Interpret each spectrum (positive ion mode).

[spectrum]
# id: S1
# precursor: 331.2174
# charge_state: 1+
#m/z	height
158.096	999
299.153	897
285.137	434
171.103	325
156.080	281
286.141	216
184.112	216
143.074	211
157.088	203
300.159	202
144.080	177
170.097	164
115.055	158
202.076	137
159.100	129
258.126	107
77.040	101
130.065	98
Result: Tentatively CN1C(=CC2=[N+](C)c3ccccc3C2(C)C)C(C)(C)c2ccccc21 (C23H27N2, [M]+). It comes off at 102 s.
Candidates for C23H27N2 [M]+, with the chance of each: CN1C(=CC2=[N+](C)c3ccccc3C2(C)C)C(C)(C)c2ccccc21: 0.60; something else: 0.40
Peak assignments: 115.055 C9H7+; 130.065 C9H8N+; 144.080 C10H10N+; 156.080 C11H10N+; 158.096 C11H12N+; 170.097 C12H12N+; 184.112 C13H14N+; 258.126 C19H16N+ (loss of C4H11N)

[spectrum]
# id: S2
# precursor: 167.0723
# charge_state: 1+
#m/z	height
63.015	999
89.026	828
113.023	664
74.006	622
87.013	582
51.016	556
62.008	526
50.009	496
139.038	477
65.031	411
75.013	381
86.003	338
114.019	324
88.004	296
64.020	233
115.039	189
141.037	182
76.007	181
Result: Losses from the precursor: C6H6 to 89.026. Small ions: 113.023 C5H5O3+. It comes off at 101 s.

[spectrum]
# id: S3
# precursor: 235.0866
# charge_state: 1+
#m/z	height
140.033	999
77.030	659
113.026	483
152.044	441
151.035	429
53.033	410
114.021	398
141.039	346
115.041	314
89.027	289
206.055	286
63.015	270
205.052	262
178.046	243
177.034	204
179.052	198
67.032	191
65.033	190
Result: The ion is C15H11N2O+. A better scan would help confirm this. Some main peaks are unassigned, so the spectrum may be mixed. It comes off at 100 s.

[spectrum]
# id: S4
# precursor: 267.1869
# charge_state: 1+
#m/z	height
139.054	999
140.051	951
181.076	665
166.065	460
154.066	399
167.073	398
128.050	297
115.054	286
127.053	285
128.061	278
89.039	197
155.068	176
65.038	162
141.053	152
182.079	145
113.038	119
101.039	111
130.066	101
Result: Reads as calcium adduct ion (CaC14H29NO+). It comes off at 101 s.

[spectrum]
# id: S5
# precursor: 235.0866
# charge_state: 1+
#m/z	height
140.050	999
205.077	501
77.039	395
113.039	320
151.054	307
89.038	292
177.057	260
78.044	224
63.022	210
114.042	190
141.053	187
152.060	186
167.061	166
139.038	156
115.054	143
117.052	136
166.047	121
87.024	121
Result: Likely formula C15H10N2O ([M+H]+, ion C15H11N2O+). A better scan would help confirm this. It comes off at 99 s.
Candidates for C15H10N2O [M+H]+, with the chance of each: Cc1cc(=O)c2nccc3c4ccccc4n1c23: 0.14; something else: 0.86
Peak assignments: 63.022 C5H3+; 77.039 C6H5+; 89.038 C7H5+; 113.039 C9H5+; 115.054 C9H7+; 140.050 C10H6N+ (loss of C5H5NO); 151.054 C12H7+ (loss of C3H4N2O); 167.061 C11H7N2+ (loss of C4H4O); 205.077 C14H9N2+ (loss of CH2O)

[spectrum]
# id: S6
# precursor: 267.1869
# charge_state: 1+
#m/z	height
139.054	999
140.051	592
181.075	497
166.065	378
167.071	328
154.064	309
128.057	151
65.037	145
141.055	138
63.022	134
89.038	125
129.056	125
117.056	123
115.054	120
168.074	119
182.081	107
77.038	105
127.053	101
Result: Reads as calcium adduct ion (CaC14H29NO+). It comes off at 102 s.

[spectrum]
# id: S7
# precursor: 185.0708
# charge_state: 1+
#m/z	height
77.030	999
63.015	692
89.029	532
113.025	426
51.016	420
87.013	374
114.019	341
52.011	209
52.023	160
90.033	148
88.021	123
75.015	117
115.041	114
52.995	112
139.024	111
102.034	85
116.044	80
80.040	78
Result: The ion is C11H9N2O+. A better scan would help confirm this. Some main peaks are unassigned, so the spectrum may be mixed. It comes off at 92 s.

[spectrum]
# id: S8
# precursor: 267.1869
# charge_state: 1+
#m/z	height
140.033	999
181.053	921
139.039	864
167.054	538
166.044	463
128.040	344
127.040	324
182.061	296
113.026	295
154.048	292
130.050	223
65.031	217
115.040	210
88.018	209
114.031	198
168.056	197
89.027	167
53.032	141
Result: Ion formula probably C18H23N2+. A better scan would help confirm this. Some main peaks are unassigned, so the spectrum may be mixed. It comes off at 100 s.

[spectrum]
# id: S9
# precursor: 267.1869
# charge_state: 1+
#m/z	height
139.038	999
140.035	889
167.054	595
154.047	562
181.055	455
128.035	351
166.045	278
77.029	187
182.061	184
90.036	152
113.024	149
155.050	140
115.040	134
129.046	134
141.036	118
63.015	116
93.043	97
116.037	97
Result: Ion formula probably C18H23N2+. A better scan would help confirm this. Some main peaks are unassigned, so the spectrum may be mixed. It comes off at 100 s.

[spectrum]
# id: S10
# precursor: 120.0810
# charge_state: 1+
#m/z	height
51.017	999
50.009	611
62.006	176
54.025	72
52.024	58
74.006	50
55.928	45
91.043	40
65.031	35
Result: Ion formula probably C8H10N+. Some main peaks are unassigned, so the spectrum may be mixed. It comes off at 97 s.

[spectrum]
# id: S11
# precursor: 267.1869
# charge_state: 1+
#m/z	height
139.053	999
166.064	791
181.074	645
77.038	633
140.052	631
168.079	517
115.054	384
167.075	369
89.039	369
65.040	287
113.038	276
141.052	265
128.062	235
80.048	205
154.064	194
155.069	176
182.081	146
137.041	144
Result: Reads as calcium adduct ion (CaC14H29NO+). It comes off at 103 s.

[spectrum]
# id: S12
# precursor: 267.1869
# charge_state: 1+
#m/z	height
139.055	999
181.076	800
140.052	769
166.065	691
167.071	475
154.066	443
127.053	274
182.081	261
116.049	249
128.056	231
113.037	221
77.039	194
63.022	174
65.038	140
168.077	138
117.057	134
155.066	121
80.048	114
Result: Reads as calcium adduct ion (CaC14H29NO+). It comes off at 102 s.

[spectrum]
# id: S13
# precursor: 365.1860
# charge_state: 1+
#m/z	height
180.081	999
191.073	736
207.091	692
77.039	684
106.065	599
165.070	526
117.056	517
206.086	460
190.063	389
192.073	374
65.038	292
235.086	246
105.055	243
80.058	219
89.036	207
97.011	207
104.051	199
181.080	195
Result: Ion formula probably C22H25N2O3+. It comes off at 95 s.
Candidates for C22H24N2O3 [M+H]+, with the chance of each: CCOC1C(C(=O)OC(C#N)c2cccc(Nc3ccccc3)c2)C1(C)C: 0.16; COC1(C)C(C(=O)OC(C#N)c2cccc(Nc3ccccc3)c2)C1(C)C: 0.10; something else: 0.74
Peak assignments: 65.038 C5H5+; 77.039 C6H5+; 105.055 C4H9O3+; 106.065 C7H8N+; 165.070 C13H9+; 180.081 C13H10N+; 190.063 C14H8N+; 207.091 C14H11N2+; 235.086 C15H11N2O+

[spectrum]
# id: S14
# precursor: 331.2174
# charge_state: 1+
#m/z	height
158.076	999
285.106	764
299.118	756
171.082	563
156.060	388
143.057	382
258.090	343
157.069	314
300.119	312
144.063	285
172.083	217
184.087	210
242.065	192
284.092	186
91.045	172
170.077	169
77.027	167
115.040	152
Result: Ion formula probably C23H27N2+. A better scan would help confirm this. Some main peaks are unassigned, so the spectrum may be mixed. It comes off at 104 s.

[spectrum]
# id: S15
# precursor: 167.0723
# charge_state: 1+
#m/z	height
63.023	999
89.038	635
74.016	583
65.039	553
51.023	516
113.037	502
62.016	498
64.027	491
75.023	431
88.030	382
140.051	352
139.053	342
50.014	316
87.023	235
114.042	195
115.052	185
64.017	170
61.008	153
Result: Small ions: 65.039 C5H5+, 63.023 C5H3+. It comes off at 101 s.

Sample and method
Organism: Antarctic bacteria
Mass spectrometer: Agilent QTOF
Preparation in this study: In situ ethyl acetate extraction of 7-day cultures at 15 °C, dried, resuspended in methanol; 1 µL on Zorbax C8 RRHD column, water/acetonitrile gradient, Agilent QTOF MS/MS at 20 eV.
Sample metadata: medium: M2
Project: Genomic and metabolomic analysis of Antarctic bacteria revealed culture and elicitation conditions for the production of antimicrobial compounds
